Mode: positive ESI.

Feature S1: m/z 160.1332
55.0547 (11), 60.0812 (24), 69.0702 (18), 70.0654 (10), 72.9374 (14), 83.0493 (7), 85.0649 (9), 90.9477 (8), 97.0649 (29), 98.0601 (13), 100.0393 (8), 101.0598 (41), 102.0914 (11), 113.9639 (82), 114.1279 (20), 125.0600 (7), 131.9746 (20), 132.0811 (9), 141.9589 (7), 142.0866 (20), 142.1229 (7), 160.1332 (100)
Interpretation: Composition C8H18NO2+; not identified further. Estimated probability 0.99. Retention time: 0.5 min.
Annotated peaks: 55.0547 C4H7+ loss of C4H11NO2 | 60.0812 C3H10N+ loss of C5H8O2 | 69.0702 C5H9+ loss of C3H9NO2 | 70.0654 C4H8N+ loss of C4H10O2 | 83.0493 C5H7O+ loss of C3H11NO | 85.0649 C5H9O+ loss of C3H9NO | 97.0649 C6H9O+ loss of C2H9NO | 98.0601 C5H8NO+ loss of C3H10O | 101.0598 C5H9O2+ loss of C3H9N | 102.0914 C5H12NO+ loss of C3H6O | 114.1279 C7H16N+ loss of CH2O2 | 142.1229 C8H16NO+ loss of H2O | 160.1332 C8H18NO2+ precursor

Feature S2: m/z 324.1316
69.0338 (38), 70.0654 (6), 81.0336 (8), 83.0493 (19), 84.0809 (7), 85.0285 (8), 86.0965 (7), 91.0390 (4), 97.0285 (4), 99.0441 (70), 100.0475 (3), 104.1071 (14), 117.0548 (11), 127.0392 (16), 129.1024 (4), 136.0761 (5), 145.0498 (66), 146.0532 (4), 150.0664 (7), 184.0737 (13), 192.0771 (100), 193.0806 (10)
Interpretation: Formula candidates: C11H23N3O6P+ (93% of fragment height). Small ions: 145.0498 C6H9O4+, 136.0761 C8H10NO+, 127.0392 C6H7O3+, 117.0548 C5H9O3+, 104.1071 C5H14NO+, 99.0441 C5H7O2+, 86.0965 C5H12N+, 85.0285 C4H5O2+, 84.0809 C5H10N+, 83.0493 C5H7O+, 81.0336 C5H5O+, 70.0654 C4H8N+, 69.0338 C4H5O+. Retention time: 0.5 min.

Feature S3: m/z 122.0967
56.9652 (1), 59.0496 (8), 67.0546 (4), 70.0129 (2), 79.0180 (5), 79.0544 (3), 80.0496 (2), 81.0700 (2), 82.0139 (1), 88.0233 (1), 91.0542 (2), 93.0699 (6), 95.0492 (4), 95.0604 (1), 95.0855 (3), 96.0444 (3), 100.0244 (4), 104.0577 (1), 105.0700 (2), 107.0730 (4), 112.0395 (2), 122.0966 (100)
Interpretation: Composition C8H12N+; not identified further. This scan alone may not settle the call. Retention time: 0.5 min.

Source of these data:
Source: Homo sapiens
Mass spectrometer: Q Exactive
Study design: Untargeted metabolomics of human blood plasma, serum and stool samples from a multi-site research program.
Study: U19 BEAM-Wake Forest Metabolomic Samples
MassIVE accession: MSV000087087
